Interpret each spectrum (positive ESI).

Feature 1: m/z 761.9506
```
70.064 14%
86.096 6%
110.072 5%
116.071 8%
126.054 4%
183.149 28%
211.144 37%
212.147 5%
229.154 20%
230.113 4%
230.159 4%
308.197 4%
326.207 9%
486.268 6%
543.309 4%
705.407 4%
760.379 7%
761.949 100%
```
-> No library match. No confident formula. Low-mass fragments fit 116.071 C5H10NO2+, 86.096 C5H12N+, 70.064 C4H8N+. Often a marker: 86.096 (leucine or isoleucine immonium), 70.064 (proline immonium); isomers are possible. Observed at 6.2 min.

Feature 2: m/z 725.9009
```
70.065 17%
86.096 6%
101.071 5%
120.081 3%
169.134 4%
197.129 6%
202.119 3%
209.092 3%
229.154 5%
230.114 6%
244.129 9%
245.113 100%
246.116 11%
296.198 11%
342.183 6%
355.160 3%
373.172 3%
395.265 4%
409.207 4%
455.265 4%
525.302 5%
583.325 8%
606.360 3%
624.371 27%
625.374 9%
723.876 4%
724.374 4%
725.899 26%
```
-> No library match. No confident formula. Low-mass fragments fit 86.096 C5H12N+, 70.065 C4H8N+. Often a marker: 70.065 (proline immonium); isomers are possible. Observed at 6.2 min.

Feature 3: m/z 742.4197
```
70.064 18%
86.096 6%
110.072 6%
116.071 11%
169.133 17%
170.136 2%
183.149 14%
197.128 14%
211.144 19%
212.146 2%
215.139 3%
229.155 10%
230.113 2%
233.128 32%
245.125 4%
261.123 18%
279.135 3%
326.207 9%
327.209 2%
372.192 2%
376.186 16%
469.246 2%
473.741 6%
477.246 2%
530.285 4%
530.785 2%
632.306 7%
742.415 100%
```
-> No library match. No confident formula. Low-mass fragments fit 116.071 C5H10NO2+, 86.096 C5H12N+, 70.064 C4H8N+. Often a marker: 86.096 (leucine or isoleucine immonium), 70.064 (proline immonium); isomers are possible. Observed at 6.4 min.

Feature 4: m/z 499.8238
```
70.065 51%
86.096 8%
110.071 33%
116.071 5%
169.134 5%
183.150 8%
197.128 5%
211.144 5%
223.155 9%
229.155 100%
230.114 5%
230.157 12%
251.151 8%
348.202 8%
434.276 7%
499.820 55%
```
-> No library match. No confident formula. Low-mass fragments fit 169.134 C9H17N2O+, 110.071 C5H8N3+, 86.096 C5H12N+, 70.065 C4H8N+. Often a marker: 110.071 (histidine immonium), 70.065 (proline immonium); isomers are possible. Observed at 6.4 min.

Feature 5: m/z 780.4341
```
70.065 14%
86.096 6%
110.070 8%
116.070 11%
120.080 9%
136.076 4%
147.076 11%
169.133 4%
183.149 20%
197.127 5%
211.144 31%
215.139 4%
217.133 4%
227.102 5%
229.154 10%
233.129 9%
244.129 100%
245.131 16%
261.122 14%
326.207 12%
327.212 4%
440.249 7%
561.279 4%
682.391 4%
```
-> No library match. No confident formula. Low-mass fragments fit 147.076 C5H11N2O3+, 120.080 C8H10N+, 116.070 C5H10NO2+, 110.070 C5H8N3+, 86.096 C5H12N+, 70.065 C4H8N+. Observed at 6.5 min.

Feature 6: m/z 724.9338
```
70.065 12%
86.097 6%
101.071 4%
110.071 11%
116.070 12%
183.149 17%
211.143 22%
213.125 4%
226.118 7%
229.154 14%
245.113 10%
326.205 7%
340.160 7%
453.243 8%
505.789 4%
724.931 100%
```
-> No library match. No confident formula. Low-mass fragments fit 116.070 C5H10NO2+, 110.071 C5H8N3+, 101.071 C4H9N2O+, 86.097 C5H12N+, 70.065 C4H8N+. Often a marker: 110.071 (histidine immonium), 86.097 (leucine or isoleucine immonium), 70.065 (proline immonium); isomers are possible. Observed at 6.5 min.

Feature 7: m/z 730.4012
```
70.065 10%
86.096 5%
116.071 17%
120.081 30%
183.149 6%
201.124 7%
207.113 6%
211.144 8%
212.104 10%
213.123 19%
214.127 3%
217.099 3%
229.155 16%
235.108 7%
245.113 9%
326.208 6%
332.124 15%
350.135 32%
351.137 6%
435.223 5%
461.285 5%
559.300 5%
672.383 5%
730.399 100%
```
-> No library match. No confident formula. Low-mass fragments fit 120.081 C8H10N+, 116.071 C5H10NO2+, 86.096 C5H12N+, 70.065 C4H8N+. Often a marker: 120.081 (phenylalanine immonium), 86.096 (leucine or isoleucine immonium), 70.065 (proline immonium); isomers are possible. Observed at 6.5 min.

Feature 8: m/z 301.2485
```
71.085 2%
81.070 3%
84.080 89% <C5H10N+>
85.084 5%
85.101 3%
95.085 5% <C7H11+>
101.107 2%
112.076 1%
129.102 34% <C6H13N2O+>
130.086 30% <C6H12NO2+>
131.089 2%
147.113 17% <C6H15N2O2+>
148.116 1%
155.142 1%
238.216 3%
265.227 1%
283.238 4% <C16H31N2O2+ (H2O lost)>
284.222 2%
301.248 100% <C16H33N2O3+ precursor>
```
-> Tentatively Lys-C10:0, CCCCCCCCCC(=O)NC(CCCCN)C(=O)O (C16H32N2O3, [M+H]+). Class: Carboxylic acids and derivatives. Confidence 0.66. Observed at 6.5 min.
Possible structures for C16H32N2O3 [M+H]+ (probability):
  Lys-C10:0, CCCCCCCCCC(=O)NC(CCCCN)C(=O)O, p=0.66
  other, p=0.34

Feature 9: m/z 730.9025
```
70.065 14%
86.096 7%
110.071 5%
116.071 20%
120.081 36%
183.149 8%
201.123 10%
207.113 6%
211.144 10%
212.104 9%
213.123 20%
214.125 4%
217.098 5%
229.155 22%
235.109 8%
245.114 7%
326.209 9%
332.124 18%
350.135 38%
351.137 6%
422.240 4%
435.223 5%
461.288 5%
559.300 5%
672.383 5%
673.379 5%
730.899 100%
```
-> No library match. No confident formula. Low-mass fragments fit 120.081 C8H10N+, 116.071 C5H10NO2+, 86.096 C5H12N+, 70.065 C4H8N+. Often a marker: 120.081 (phenylalanine immonium), 86.096 (leucine or isoleucine immonium), 70.065 (proline immonium); isomers are possible. Observed at 6.5 min.

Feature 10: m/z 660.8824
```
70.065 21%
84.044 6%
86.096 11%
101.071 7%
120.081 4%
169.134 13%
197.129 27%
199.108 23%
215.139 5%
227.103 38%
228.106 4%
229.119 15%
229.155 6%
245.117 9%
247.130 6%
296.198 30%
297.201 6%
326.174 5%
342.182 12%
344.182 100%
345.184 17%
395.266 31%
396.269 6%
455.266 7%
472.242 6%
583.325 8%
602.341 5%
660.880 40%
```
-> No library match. No confident formula. Low-mass fragments fit 169.134 C9H17N2O+, 101.071 C4H9N2O+, 86.096 C5H12N+, 84.044 C4H6NO+, 70.065 C4H8N+. Often a marker: 70.065 (proline immonium); isomers are possible. Observed at 6.6 min.

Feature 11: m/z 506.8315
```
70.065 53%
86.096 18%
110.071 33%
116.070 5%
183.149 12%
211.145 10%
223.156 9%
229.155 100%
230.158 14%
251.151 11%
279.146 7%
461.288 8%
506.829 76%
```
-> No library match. No confident formula. Low-mass fragments fit 116.070 C5H10NO2+, 86.096 C5H12N+, 70.065 C4H8N+. Often a marker: 86.096 (leucine or isoleucine immonium), 70.065 (proline immonium); isomers are possible. Observed at 6.6 min.

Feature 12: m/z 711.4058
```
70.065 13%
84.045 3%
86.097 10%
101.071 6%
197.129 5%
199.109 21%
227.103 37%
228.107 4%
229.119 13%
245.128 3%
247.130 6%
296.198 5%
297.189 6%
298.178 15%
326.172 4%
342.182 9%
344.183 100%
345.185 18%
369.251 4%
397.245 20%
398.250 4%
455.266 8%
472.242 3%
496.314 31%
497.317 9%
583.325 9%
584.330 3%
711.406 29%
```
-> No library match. No confident formula. Low-mass fragments fit 101.071 C4H9N2O+, 86.097 C5H12N+, 70.065 C4H8N+. Observed at 6.7 min.

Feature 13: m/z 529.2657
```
70.065 22% <C4H8N+>
116.071 8% <C5H10NO2+>
127.086 7% <C6H11N2O+>
130.065 14% <C9H8N+>
155.082 7% <C7H11N2O2+>
227.119 100% <C14H15N2O+>
228.122 12%
229.156 32% <C11H21N2O3+>
255.114 90% <C15H15N2O2+>
256.118 13%
283.109 58% <C16H15N2O3+>
284.114 11%
380.160 19% <C21H22N3O4+>
381.164 5%
```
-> Tentative composition C27H37N4O7+. Another ion of the same compound would help confirm this. Confidence 0.89. Observed at 6.7 min.

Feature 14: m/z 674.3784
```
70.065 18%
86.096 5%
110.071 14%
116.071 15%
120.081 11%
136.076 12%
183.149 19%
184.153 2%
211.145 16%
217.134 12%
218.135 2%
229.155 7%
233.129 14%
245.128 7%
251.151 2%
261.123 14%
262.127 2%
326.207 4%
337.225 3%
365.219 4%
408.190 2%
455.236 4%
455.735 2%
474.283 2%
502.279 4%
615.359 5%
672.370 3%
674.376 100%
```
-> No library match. No confident formula. Low-mass fragments fit 136.076 C8H10NO+, 120.081 C8H10N+, 116.071 C5H10NO2+, 86.096 C5H12N+, 70.065 C4H8N+. Often a marker: 136.076 (tyrosine immonium), 120.081 (phenylalanine immonium), 86.096 (leucine or isoleucine immonium); isomers are possible. Observed at 6.8 min.

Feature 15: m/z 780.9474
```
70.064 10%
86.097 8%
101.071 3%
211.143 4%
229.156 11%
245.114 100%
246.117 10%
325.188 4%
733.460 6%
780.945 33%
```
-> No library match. No confident formula. Low-mass fragments fit 86.097 C5H12N+, 70.064 C4H8N+. Observed at 6.8 min.

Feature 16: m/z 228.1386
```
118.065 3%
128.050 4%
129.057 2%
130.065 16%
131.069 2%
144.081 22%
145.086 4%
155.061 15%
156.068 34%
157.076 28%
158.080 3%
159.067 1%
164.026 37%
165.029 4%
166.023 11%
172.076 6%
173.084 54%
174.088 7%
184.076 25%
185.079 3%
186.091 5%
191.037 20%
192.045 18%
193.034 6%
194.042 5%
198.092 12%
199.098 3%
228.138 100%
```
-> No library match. No confident formula. Losses from the precursor: C4H8 to 172.076. Low-mass fragments fit 157.076 C10H9N2+, 144.081 C10H10N+, 130.065 C9H8N+, 128.050 C9H6N+, 118.065 C8H8N+. Often a marker: 130.065 (indole methylene); isomers are possible. Observed at 6.8 min.

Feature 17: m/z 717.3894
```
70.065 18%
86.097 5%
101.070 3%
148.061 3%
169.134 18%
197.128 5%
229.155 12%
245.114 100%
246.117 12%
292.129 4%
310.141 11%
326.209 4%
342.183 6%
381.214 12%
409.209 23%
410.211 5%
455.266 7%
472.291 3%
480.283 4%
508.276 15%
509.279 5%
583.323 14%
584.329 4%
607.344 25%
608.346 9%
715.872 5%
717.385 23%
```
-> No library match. No confident formula. Low-mass fragments fit 169.134 C9H17N2O+, 70.065 C4H8N+. Often a marker: 70.065 (proline immonium); isomers are possible. Observed at 6.8 min.

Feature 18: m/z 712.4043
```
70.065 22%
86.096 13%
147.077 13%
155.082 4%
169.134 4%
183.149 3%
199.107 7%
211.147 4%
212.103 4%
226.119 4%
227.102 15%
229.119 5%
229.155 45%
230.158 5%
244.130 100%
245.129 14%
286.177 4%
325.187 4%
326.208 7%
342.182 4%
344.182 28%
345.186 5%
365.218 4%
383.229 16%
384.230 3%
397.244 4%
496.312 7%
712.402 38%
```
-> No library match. No confident formula. Low-mass fragments fit 86.096 C5H12N+, 70.065 C4H8N+. Often a marker: 70.065 (proline immonium); isomers are possible. Observed at 6.8 min.

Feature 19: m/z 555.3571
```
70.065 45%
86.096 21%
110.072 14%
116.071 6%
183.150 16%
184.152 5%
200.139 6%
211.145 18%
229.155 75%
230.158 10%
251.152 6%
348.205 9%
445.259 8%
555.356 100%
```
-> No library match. No confident formula. Low-mass fragments fit 116.071 C5H10NO2+, 86.096 C5H12N+, 70.065 C4H8N+. Often a marker: 86.096 (leucine or isoleucine immonium), 70.065 (proline immonium); isomers are possible. Observed at 6.8 min.

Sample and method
Species: Burkholderia
Mass spectrometer: impact
Time: 24 h
Strain: Burkholderia ambifaria H14274
Extract: solid-phase extraction
Medium: LB
Dataset: Burkholderia trimethoprim LB
